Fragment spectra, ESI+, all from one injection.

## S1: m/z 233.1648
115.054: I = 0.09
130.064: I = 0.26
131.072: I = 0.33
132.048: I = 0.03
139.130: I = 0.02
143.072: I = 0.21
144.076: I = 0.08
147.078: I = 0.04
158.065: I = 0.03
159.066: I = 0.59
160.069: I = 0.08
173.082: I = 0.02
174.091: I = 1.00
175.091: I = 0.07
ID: Ion C14H21N2O+, likely [M+H]+ of C14H20N2O; structure open. Estimated probability 0.71. It comes off at 1.8 min.
Peak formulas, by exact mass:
115.054 = C9H7+ (C5H14N2O lost)
130.064 = C9H8N+ (C5H13NO lost)
174.091 = C11H12NO+ (C3H9N lost)
Chance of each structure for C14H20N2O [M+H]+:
0.20 5-MeO-NiPT, COc1ccc2[nH]cc(CCNC(C)C)c2c1
0.04 5-MeO-MET, CCN(C)CCc1c[nH]c2ccc(OC)cc12
0.76 other

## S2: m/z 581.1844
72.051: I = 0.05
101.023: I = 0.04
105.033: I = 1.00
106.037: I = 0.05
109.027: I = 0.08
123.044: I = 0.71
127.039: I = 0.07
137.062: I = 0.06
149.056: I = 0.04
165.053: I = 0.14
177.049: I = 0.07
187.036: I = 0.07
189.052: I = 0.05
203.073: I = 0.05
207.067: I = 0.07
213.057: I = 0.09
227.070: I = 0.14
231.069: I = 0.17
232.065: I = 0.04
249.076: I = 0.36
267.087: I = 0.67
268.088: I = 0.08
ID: Likely O=C(OCC1OC(Oc2ccc(O)cc2COC(=O)C2(O)C(O)CCC(O)C2O)C(O)C(O)C1O)c1ccccc1 or a close isomer (C27H32O14, [M+H]+). Estimated probability 0.73. It comes off at 2.2 min.
Peak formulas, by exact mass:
101.023 = C4H5O3+
105.033 = C7H5O+
109.027 = C6H5O2+
123.044 = C7H7O2+
127.039 = C6H7O3+
165.053 = C9H9O3+
207.067 = C11H11O4+
227.070 = C14H11O3+
231.069 = C6H15O9+
249.076 = C13H13O5+
267.087 = C13H15O6+
Chance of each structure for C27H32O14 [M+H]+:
0.49 O=C(OCC1OC(Oc2ccc(O)cc2COC(=O)C2(O)C(O)CCC(O)C2O)C(O)C(O)C1O)c1ccccc1
0.51 other

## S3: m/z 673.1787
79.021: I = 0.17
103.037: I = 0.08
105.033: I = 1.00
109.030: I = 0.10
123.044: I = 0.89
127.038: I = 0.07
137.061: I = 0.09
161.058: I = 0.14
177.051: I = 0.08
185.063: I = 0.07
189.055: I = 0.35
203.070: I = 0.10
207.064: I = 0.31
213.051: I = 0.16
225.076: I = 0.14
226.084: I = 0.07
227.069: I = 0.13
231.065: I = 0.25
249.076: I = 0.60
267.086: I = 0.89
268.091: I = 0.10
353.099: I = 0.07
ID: Ion formula probably C32H33O16+. Estimated probability 0.57. It comes off at 2.3 min.
Peak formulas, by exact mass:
105.033 = C7H5O+
109.030 = C6H5O2+
123.044 = C7H7O2+
127.038 = C6H7O3+
137.061 = C8H9O2+
161.058 = C10H9O2+
189.055 = C11H9O3+
203.070 = C12H11O3+
207.064 = C11H11O4+
225.076 = C11H13O5+
227.069 = C14H11O3+
231.065 = C13H11O4+
249.076 = C13H13O5+
267.086 = C13H15O6+

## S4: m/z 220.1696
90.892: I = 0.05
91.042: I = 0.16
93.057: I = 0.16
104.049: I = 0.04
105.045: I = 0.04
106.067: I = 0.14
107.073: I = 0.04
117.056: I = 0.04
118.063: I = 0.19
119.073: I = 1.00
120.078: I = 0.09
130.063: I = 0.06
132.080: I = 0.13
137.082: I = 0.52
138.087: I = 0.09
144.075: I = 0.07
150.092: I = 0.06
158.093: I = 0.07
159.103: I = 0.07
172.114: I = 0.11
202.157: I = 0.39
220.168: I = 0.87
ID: Ion C14H22NO+, likely [M+H]+ of C14H21NO; structure open. Estimated probability 0.84. It comes off at 2.3 min.
Peak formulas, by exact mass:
104.049 = C7H6N+ (C7H16O lost)
118.063 = C8H8N+ (C6H14O lost)
132.080 = C9H10N+ (C5H12O lost)
150.092 = C9H12NO+ (C5H10 lost)
172.114 = C12H14N+ (C2H8O lost)
202.157 = C14H20N+ (H2O lost)
220.168 = C14H22NO+ (precursor)

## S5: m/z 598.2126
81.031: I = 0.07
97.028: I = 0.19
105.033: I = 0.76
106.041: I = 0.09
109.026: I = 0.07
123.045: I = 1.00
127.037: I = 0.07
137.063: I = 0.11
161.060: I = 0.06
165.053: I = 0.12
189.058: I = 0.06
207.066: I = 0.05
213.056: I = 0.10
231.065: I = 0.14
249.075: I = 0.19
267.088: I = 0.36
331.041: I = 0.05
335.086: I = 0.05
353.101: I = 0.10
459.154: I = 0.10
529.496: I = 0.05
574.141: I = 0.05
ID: Tentatively O=C(OCC1OC(Oc2ccc(O)cc2COC(=O)C2(O)C(O)CCC(O)C2O)C(O)C(O)C1O)c1ccccc1 or a related isomer (C27H32O14, [M+NH4]+). Estimated probability 0.66. It comes off at 2.3 min.
Peak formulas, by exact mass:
97.028 = C5H5O2+
105.033 = C7H5O+
123.045 = C7H7O2+
127.037 = C6H7O3+
161.060 = C10H9O2+
165.053 = C9H9O3+
207.066 = C11H11O4+
213.056 = C13H9O3+
231.065 = C13H11O4+
249.075 = C13H13O5+
267.088 = C13H15O6+
459.154 = C20H27O12+ (C7H9NO2 lost)
Chance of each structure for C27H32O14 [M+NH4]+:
0.66 O=C(OCC1OC(Oc2ccc(O)cc2COC(=O)C2(O)C(O)CCC(O)C2O)C(O)C(O)C1O)c1ccccc1
0.34 other

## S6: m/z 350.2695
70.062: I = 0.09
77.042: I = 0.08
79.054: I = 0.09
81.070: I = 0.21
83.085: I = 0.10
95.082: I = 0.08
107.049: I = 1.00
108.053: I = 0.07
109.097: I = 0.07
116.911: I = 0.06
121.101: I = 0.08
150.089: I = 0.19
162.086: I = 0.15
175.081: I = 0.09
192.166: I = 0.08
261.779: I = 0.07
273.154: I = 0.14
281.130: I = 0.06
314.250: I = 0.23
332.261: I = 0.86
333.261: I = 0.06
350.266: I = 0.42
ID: Ion C21H36NO3+, likely [M+H]+ of C21H35NO3; structure open. Estimated probability 0.74. It comes off at 2.5 min.
Peak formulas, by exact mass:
79.054 = C6H7+
81.070 = C6H9+
83.085 = C6H11+
107.049 = C7H7O+
121.101 = C9H13+
314.250 = C21H32NO+ (2 H2O lost)
332.261 = C21H34NO2+ (H2O lost)
350.266 = C21H36NO3+ (precursor)

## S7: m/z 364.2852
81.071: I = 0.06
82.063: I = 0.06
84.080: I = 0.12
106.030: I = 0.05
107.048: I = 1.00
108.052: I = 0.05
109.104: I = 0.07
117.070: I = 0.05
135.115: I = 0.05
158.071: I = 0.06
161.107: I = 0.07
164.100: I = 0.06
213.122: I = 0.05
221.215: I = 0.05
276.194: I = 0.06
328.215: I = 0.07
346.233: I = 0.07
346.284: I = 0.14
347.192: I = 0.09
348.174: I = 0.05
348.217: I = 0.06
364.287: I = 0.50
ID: Ion formula probably C22H38NO3+. Estimated probability 0.80. It comes off at 2.7 min.
Peak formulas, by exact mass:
81.071 = C6H9+
84.080 = C5H10N+
106.030 = C6H4NO+
107.048 = C7H7O+
117.070 = C9H9+
276.194 = C17H26NO2+ (C5H12O lost)
364.287 = C22H38NO3+ (precursor)

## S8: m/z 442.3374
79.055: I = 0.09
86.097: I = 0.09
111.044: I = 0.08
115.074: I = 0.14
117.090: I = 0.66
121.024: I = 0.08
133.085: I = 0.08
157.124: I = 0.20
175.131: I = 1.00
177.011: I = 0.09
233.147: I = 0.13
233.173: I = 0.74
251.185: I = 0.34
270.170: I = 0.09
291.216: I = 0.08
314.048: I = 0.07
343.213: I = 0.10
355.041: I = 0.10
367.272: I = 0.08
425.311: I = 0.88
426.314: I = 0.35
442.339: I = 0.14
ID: Tentatively PPG (7), CC(O)COC(C)COC(C)COC(C)COC(C)COC(C)COC(C)CO or a related isomer (C21H44O8, [M+NH4]+). Estimated probability 0.56. It comes off at 2.8 min.
Peak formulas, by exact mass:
79.055 = C6H7+
111.044 = C6H7O2+
115.074 = C6H11O2+
117.090 = C6H13O2+
133.085 = C6H13O3+
157.124 = C9H17O2+
175.131 = C9H19O3+
233.173 = C12H25O4+
251.185 = C12H27O5+ (C9H21NO3 lost)
425.311 = C21H45O8+ (NH3 lost)
442.339 = C21H48NO8+ (precursor)
Chance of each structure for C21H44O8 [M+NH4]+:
0.22 PPG (7), CC(O)COC(C)COC(C)COC(C)COC(C)COC(C)COC(C)CO
0.10 OCCCOCCCOCCCOCCCOCCCOCCCOCCCO
0.05 CC(O)COCC(C)OCC(C)OCC(C)OCC(C)OCC(C)OCC(C)O
0.63 other

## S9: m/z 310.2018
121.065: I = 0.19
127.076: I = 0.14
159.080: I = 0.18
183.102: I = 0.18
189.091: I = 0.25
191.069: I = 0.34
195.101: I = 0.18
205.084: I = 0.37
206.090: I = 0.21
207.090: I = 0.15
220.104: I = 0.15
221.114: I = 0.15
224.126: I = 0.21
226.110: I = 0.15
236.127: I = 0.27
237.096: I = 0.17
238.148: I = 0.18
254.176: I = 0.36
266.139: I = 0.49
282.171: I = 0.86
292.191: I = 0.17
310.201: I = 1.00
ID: Ion formula probably C17H28NO4+. Estimated probability 0.86. It comes off at 2.9 min.
Peak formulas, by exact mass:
121.065 = C8H9O+ (C9H19NO3 lost)
127.076 = C7H11O2+ (C10H17NO2 lost)
159.080 = C11H11O+ (C6H17NO3 lost)
183.102 = C10H15O3+ (C7H13NO lost)
195.101 = C11H15O3+ (C6H13NO lost)
224.126 = C12H18NO3+ (C5H10O lost)
236.127 = C13H18NO3+ (C4H10O lost)
254.176 = C14H24NO3+ (C3H4O lost)
266.139 = C14H20NO4+ (C3H8 lost)
282.171 = C15H24NO4+ (C2H4 lost)
292.191 = C17H26NO3+ (H2O lost)
310.201 = C17H28NO4+ (precursor)

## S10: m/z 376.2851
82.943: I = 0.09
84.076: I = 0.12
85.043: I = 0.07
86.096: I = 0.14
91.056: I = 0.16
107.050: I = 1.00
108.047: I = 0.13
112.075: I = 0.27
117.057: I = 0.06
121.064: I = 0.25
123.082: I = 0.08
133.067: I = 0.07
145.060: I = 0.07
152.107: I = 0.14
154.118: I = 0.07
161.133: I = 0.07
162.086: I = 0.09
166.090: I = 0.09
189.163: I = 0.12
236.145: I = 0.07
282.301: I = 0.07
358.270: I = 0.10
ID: Ion formula probably C23H38NO3+. Estimated probability 0.90. It comes off at 3.3 min.
Peak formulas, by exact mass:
86.096 = C5H12N+
91.056 = C7H7+
107.050 = C7H7O+
112.075 = C6H10NO+
121.064 = C8H9O+
123.082 = C8H11O+
152.107 = C9H14NO+
161.133 = C12H17+
189.163 = C14H21+ (C9H17NO3 lost)
358.270 = C23H36NO2+ (H2O lost)

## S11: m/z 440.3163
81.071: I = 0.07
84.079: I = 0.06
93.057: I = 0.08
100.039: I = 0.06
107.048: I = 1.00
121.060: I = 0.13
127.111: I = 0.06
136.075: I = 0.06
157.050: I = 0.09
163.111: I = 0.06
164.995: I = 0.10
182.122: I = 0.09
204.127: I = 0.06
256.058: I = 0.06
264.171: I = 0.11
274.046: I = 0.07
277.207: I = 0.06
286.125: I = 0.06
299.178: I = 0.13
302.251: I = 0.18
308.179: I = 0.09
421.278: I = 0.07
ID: Ion formula probably C28H42NO3+. Estimated probability 0.57. It comes off at 3.3 min.
Peak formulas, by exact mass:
81.071 = C6H9+
84.079 = C5H10N+
100.039 = C4H6NO2+
107.048 = C7H7O+
127.111 = C8H15O+
136.075 = C8H10NO+
163.111 = C11H15O+
302.251 = C20H32NO+ (C8H10O2 lost)
Chance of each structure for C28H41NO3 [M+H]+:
0.21 CCC(=O)N(CCC(c1ccc(OC(C)C)cc1)C(C)C)Cc1ccc(OC(C)C)cc1
0.79 other

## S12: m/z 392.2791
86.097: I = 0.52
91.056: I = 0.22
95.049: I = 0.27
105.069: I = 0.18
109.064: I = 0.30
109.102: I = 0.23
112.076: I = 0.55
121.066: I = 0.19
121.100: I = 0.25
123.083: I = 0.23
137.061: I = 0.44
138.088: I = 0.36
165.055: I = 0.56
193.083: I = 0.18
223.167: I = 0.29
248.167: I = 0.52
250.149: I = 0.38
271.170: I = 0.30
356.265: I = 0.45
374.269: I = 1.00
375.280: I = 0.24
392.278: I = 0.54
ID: Ion formula probably C23H38NO4+. Estimated probability 0.83. It comes off at 3.5 min.
Peak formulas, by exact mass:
86.097 = C5H12N+
91.056 = C7H7+
95.049 = C6H7O+
105.069 = C8H9+
109.064 = C7H9O+
109.102 = C8H13+
112.076 = C6H10NO+
121.066 = C8H9O+
121.100 = C9H13+
137.061 = C8H9O2+
165.055 = C9H9O3+
248.167 = C15H22NO2+ (C8H16O2 lost)
374.269 = C23H36NO3+ (H2O lost)
392.278 = C23H38NO4+ (precursor)

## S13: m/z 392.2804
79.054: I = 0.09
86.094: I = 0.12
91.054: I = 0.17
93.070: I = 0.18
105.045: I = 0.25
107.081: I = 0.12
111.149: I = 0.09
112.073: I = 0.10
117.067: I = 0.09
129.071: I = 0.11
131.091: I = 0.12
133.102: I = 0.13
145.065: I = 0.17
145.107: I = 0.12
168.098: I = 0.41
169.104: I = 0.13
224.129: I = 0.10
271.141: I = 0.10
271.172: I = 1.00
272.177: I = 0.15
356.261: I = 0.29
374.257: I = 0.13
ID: Ion formula probably C23H38NO4+. Some main peaks are unassigned, so the spectrum may be mixed. It comes off at 4.2 min.

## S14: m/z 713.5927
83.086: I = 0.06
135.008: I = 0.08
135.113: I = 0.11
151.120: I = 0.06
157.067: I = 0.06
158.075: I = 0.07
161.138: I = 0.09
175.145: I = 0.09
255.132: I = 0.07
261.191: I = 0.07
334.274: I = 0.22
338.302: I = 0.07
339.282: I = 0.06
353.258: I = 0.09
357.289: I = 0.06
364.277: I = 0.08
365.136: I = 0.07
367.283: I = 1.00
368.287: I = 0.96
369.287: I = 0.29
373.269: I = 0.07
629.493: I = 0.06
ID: Ion formula C42H81O8+; adduct and structure open. Another ion of the same compound would help confirm this. It comes off at 4.7 min.

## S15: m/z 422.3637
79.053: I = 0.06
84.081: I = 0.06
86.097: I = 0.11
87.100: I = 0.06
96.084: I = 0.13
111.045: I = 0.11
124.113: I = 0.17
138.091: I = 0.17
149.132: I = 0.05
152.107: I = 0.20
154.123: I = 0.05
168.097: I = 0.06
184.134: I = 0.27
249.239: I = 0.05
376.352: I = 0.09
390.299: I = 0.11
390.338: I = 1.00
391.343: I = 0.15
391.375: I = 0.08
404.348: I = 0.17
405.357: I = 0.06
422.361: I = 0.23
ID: Ion formula probably C26H48NO3+. Estimated probability 0.83. It comes off at 4.8 min.
Peak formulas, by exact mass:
79.053 = C6H7+
84.081 = C5H10N+
86.097 = C5H12N+
111.045 = C6H7O2+
124.113 = C8H14N+
138.091 = C8H12NO+
149.132 = C11H17+
152.107 = C9H14NO+
154.123 = C9H16NO+
184.134 = C10H18NO2+
390.338 = C25H44NO2+ (CH4O lost)
404.348 = C26H46NO2+ (H2O lost)
422.361 = C26H48NO3+ (precursor)

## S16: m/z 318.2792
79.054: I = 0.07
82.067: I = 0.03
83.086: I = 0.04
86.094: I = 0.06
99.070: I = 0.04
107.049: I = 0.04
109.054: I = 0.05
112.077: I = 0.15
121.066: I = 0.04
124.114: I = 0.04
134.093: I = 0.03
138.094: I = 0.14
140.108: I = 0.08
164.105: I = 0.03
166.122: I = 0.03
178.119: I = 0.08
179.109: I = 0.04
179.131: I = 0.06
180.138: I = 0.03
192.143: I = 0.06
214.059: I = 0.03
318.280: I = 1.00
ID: Ion formula C21H36NO+; adduct and structure open. A better scan would help confirm this. Estimated probability 0.95. It comes off at 4.8 min.
Peak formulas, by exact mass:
79.054 = C6H7+
82.067 = C5H8N+
83.086 = C6H11+
107.049 = C7H7O+
112.077 = C6H10NO+
121.066 = C8H9O+ (C13H27N lost)
124.114 = C8H14N+ (C13H22O lost)
140.108 = C8H14NO+ (C13H22 lost)
166.122 = C10H16NO+ (C11H20 lost)
180.138 = C11H18NO+ (C10H18 lost)
318.280 = C21H36NO+ (precursor)

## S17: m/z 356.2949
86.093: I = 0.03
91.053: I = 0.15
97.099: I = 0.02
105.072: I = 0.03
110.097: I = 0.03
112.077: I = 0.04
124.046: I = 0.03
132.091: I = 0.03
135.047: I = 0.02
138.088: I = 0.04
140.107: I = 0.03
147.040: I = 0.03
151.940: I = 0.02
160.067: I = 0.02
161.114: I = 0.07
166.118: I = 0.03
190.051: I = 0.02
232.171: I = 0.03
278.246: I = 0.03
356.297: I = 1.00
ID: Ion formula probably C24H38NO+. A better scan would help confirm this. It comes off at 4.9 min.

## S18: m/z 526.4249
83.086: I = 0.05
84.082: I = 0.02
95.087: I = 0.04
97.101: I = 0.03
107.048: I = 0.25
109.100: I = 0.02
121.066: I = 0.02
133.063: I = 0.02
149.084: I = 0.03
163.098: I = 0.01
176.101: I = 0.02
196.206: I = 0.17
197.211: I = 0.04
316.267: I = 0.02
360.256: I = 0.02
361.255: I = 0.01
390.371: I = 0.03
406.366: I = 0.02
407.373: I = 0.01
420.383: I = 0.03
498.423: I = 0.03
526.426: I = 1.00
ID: Ion formula probably C34H56NO3+. Estimated probability 0.68. It comes off at 5.4 min.
Peak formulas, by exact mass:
83.086 = C6H11+
84.082 = C5H10N+
95.087 = C7H11+
97.101 = C7H13+
107.048 = C7H7O+
109.100 = C8H13+
121.066 = C8H9O+
196.206 = C13H26N+
360.256 = C22H34NO3+ (C12H22 lost)
390.371 = C26H48NO+ (C8H8O2 lost)
406.366 = C26H48NO2+ (C8H8O lost)
420.383 = C27H50NO2+ (C7H6O lost)
526.426 = C34H56NO3+ (precursor)
Chance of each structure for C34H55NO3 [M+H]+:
0.25 CCCCN(C)C(=O)CCCCCCCCCCC1Cc2cc(O)ccc2C2CCC3(C)C(O)CCC3C12
0.06 CC(C)CCCC(C)C1CCC2C3CCC4CC(O)C(O)C(NCc5ccccc5O)C4(C)C3CCC12C
0.04 CCCCCC(=O)N(C)CCCCCCCCCC1Cc2cc(O)ccc2C2CCC3(C)C(O)CCC3C12
0.65 other

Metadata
Acquired on: Maxis II HD Bruker q-TOF
Study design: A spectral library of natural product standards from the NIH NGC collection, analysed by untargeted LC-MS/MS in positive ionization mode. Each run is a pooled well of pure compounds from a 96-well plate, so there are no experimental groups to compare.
Sample metadata: run type: standard; material: (2R,3R,6R)-5-[(1E,3E)-hepta-1,3-dienyl]-2,3-dihydroxy-6-(hydroxymethyl)cyclohexan-1-one
Dataset: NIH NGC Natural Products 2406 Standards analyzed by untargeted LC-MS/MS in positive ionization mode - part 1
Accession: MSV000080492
